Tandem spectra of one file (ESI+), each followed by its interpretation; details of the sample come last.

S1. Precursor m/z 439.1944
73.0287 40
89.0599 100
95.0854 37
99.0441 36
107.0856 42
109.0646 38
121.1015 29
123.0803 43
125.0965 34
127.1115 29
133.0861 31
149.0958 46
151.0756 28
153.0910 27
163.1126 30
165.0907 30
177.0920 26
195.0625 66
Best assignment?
Small ions: 151.0756 C9H11O2+, 149.0958 C10H13O+, 133.0861 C6H13O3+, 127.1115 C8H15O+, 125.0965 C8H13O+, 123.0803 C8H11O+, 121.1015 C9H13+, 109.0646 C7H9O+, 107.0856 C8H11+, 99.0441 C5H7O2+, 95.0854 C7H11+, 89.0599 C4H9O2+, 73.0287 C3H5O2+. Formula: undetermined. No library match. Eluted at 3.6 min.

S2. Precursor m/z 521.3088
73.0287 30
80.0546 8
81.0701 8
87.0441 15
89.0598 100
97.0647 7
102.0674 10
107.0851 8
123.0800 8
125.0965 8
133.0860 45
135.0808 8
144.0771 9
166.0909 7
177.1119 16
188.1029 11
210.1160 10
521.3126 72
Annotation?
Small ions: 144.0771 C5H10N3O2+, 135.0808 C9H11O+, 133.0860 C6H13O3+, 125.0965 C8H13O+, 107.0851 C8H11+, 97.0647 C6H9O+, 89.0598 C4H9O2+, 87.0441 C4H7O2+, 81.0701 C6H9+, 73.0287 C3H5O2+. Formula: undetermined. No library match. Eluted at 3.7 min.

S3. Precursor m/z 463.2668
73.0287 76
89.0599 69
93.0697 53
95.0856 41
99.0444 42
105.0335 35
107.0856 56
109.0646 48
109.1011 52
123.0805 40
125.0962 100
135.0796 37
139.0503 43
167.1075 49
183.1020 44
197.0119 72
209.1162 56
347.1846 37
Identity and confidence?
Small ions: 139.0503 C6H7N2O2+, 125.0962 C8H13O+, 123.0805 C8H11O+, 109.1011 C8H13+, 109.0646 C7H9O+, 107.0856 C8H11+, 99.0444 C5H7O2+, 95.0856 C7H11+, 93.0697 C7H9+, 89.0599 C4H9O2+, 73.0287 C3H5O2+. Formula: undetermined. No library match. Eluted at 3.7 min.

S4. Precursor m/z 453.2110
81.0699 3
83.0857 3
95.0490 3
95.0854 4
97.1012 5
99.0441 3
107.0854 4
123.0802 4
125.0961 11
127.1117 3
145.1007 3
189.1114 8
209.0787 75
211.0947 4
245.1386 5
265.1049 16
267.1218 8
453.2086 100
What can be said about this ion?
Ion C21H34NaO9+, likely [M+Na]+ of C21H34O9; structure open. Eluted at 3.7 min.
Fragment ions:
453.2086: C21H34NaO9+ precursor
267.1218: C14H19O5+
265.1049: C12H18NaO5+
245.1386: C12H21O5+
211.0947: C9H16NaO4+
209.0787: C9H14NaO4+
189.1114: C9H17O4+
125.0961: C8H13O+
123.0802: C8H11O+
107.0854: C8H11+
99.0441: C5H7O2+
97.1012: C7H13+
95.0854: C7H11+
95.0490: C6H7O+
81.0699: C6H9+

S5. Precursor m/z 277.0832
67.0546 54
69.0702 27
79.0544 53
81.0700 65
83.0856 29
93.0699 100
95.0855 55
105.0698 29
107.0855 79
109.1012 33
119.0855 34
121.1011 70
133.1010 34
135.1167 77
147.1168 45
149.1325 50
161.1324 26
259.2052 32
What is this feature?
Formula candidates: C11H18O6P+ (88% of fragment height). The first would be C11H17O6P as [M+H]+. If C11H18O6P+: peaks explained: 147.1168 C11H15+, 135.1167 C10H15+, 133.1010 C10H13+, 121.1011 C9H13+, 119.0855 C9H11+, 109.1012 C8H13+, 107.0855 C8H11+, 105.0698 C8H9+, 95.0855 C7H11+, 93.0699 C7H9+, 83.0856 C6H11+, 81.0700 C6H9+, 79.0544 C6H7+, 69.0702 C5H9+, 67.0546 C5H7+. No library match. Eluted at 3.8 min.

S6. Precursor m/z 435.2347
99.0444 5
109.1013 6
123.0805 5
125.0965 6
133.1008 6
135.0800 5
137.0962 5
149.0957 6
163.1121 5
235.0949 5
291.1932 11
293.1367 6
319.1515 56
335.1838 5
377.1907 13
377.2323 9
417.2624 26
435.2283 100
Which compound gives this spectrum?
Best ion formula, uncertain: C22H36NaO7+. Eluted at 3.8 min.
Fragment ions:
377.2323: C22H33O5+ (loss of H3NaO2)
335.1838: C17H28NaO5+
319.1515: C16H24NaO5+
293.1367: C14H22NaO5+
291.1932: C16H28NaO3+
235.0949: C11H16NaO4+
163.1121: C11H15O+
149.0957: C10H13O+
137.0962: C9H13O+
135.0800: C9H11O+
133.1008: C10H13+
125.0965: C8H13O+
123.0805: C8H11O+
109.1013: C8H13+
99.0444: C5H7O2+

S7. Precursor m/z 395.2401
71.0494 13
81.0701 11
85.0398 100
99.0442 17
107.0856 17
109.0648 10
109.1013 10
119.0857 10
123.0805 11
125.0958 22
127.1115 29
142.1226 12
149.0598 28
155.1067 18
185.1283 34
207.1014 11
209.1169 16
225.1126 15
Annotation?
Best ion formula, uncertain: C20H36NaO6+. This ion alone may not settle the call. Eluted at 3.8 min.
Fragment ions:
225.1126: C12H17O4+
209.1169: C12H17O3+
207.1014: C12H15O3+
155.1067: C9H15O2+
149.0598: C9H9O2+
127.1115: C8H15O+
125.0958: C8H13O+
123.0805: C8H11O+
119.0857: C9H11+
109.1013: C8H13+
109.0648: C7H9O+
107.0856: C8H11+
99.0442: C5H7O2+
81.0701: C6H9+
71.0494: C4H7O+

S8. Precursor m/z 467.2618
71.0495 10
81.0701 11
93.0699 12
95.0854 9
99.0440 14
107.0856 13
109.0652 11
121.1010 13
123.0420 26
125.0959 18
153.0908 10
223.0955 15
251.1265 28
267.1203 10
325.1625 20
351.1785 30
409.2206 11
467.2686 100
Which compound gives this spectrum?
Small ions: 125.0959 C8H13O+, 121.1010 C9H13+, 109.0652 C7H9O+, 107.0856 C8H11+, 99.0440 C5H7O2+, 95.0854 C7H11+, 93.0699 C7H9+, 81.0701 C6H9+, 71.0495 C4H7O+. Formula: undetermined. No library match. Eluted at 3.8 min.

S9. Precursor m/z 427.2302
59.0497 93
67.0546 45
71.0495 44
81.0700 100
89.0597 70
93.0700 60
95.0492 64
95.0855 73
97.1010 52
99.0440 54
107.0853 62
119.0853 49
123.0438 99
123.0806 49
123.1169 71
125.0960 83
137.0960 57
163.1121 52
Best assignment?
Small ions: 163.1121 C11H15O+, 137.0960 C9H13O+, 125.0960 C8H13O+, 123.1169 C9H15+, 123.0806 C8H11O+, 123.0438 C7H7O2+, 119.0853 C9H11+, 107.0853 C8H11+, 99.0440 C5H7O2+, 97.1010 C7H13+, 95.0855 C7H11+, 95.0492 C6H7O+, 93.0700 C7H9+, 89.0597 C4H9O2+, 81.0700 C6H9+, 71.0495 C4H7O+, 67.0546 C5H7+, 59.0497 C3H7O+. Formula candidates: C26H35O3S+ (96% of fragment height); C20H36NaO8+ (96% of fragment height). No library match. Eluted at 3.9 min.

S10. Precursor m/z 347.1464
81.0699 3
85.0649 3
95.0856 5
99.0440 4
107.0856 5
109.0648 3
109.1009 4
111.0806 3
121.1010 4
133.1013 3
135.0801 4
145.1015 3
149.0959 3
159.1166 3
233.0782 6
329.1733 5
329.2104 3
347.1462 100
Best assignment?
Best ion formula, uncertain: C17H24NaO6+. Eluted at 3.9 min.
Fragment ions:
347.1462: C17H24NaO6+ precursor
233.0782: C11H14NaO4+
159.1166: C12H15+
149.0959: C10H13O+
145.1015: C11H13+
135.0801: C9H11O+
133.1013: C10H13+
121.1010: C9H13+
111.0806: C7H11O+
109.1009: C8H13+
109.0648: C7H9O+
107.0856: C8H11+
99.0440: C5H7O2+
95.0856: C7H11+
85.0649: C5H9O+
81.0699: C6H9+

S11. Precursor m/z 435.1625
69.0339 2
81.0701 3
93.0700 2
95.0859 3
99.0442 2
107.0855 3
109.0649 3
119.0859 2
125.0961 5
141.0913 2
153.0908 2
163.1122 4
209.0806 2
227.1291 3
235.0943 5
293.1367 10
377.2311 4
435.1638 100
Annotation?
Best ion formula, uncertain: C20H28NaO9+. Eluted at 3.9 min.
Fragment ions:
435.1638: C20H28NaO9+ precursor
293.1367: C14H22NaO5+
235.0943: C11H16NaO4+
209.0806: C11H13O4+
163.1122: C11H15O+
153.0908: C9H13O2+
141.0913: C8H13O2+
125.0961: C8H13O+
119.0859: C9H11+
109.0649: C7H9O+
107.0855: C8H11+
99.0442: C5H7O2+
95.0859: C7H11+
93.0700: C7H9+
81.0701: C6H9+
69.0339: C4H5O+

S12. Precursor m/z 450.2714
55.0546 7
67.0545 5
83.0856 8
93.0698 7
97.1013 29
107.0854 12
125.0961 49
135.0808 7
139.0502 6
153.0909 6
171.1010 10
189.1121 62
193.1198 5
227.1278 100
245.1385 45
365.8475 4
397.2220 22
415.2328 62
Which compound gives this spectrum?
Best ion formula, uncertain: C21H40NO9+. Eluted at 4.0 min.
Fragment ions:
415.2328: C21H35O8+ (loss of H2O + NH3)
397.2220: C21H33O7+ (loss of 2 H2O + NH3)
245.1385: C12H21O5+
227.1278: C12H19O4+
189.1121: C9H17O4+
171.1010: C9H15O3+
153.0909: C9H13O2+
135.0808: C9H11O+
125.0961: C8H13O+
107.0854: C8H11+
97.1013: C7H13+
93.0698: C7H9+
83.0856: C6H11+
67.0545: C5H7+
55.0546: C4H7+

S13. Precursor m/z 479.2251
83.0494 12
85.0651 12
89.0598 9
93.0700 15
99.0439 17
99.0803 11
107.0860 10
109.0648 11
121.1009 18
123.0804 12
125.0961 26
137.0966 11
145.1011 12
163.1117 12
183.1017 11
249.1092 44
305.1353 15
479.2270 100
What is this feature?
Ion C23H36NaO9+, likely [M+Na]+ of C23H36O9; structure open. This scan alone may not settle the call. Eluted at 4.1 min.
Fragment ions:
479.2270: C23H36NaO9+ precursor
305.1353: C15H22NaO5+
249.1092: C12H18NaO4+
183.1017: C10H15O3+
163.1117: C11H15O+
145.1011: C11H13+
137.0966: C9H13O+
125.0961: C8H13O+
123.0804: C8H11O+
121.1009: C9H13+
109.0648: C7H9O+
107.0860: C8H11+
99.0803: C6H11O+
99.0439: C5H7O2+
93.0700: C7H9+
89.0598: C4H9O2+
85.0651: C5H9O+
83.0494: C5H7O+

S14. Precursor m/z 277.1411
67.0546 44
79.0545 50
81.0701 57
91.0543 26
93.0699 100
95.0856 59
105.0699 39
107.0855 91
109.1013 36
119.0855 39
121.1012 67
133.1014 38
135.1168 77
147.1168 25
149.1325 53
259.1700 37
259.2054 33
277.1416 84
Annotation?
Ion C14H22NaO4+, likely [M+Na]+ of C14H22O4; structure open. Eluted at 4.1 min.
Fragment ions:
277.1416: C14H22NaO4+ precursor
149.1325: C11H17+
147.1168: C11H15+
135.1168: C10H15+
133.1014: C10H13+
121.1012: C9H13+
119.0855: C9H11+
109.1013: C8H13+
107.0855: C8H11+
105.0699: C8H9+
95.0856: C7H11+
93.0699: C7H9+
91.0543: C7H7+
81.0701: C6H9+
79.0545: C6H7+
67.0546: C5H7+

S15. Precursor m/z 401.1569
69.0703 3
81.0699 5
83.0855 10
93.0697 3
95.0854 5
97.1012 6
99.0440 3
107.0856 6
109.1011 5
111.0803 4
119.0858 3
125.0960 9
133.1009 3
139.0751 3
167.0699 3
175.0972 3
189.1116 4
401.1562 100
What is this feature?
Best ion formula, uncertain: C20H26NaO7+. Eluted at 4.2 min.
Fragment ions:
401.1562: C20H26NaO7+ precursor
189.1116: C9H17O4+
175.0972: C8H15O4+
167.0699: C9H11O3+
139.0751: C8H11O2+
133.1009: C10H13+
125.0960: C8H13O+
119.0858: C9H11+
111.0803: C7H11O+
109.1011: C8H13+
107.0856: C8H11+
99.0440: C5H7O2+
97.1012: C7H13+
95.0854: C7H11+
93.0697: C7H9+
83.0855: C6H11+
81.0699: C6H9+
69.0703: C5H9+

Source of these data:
Organism: Homo sapiens
Acquired on: Q Exactive
Material: skin swab
Method: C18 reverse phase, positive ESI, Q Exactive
Treatment: bacteriophage therapy with antibiotics
Clinical group: Staphylococcus aureus device infection
Extract: ethanol-water (1:1)
Time: day 1
Title: Bacteriophage
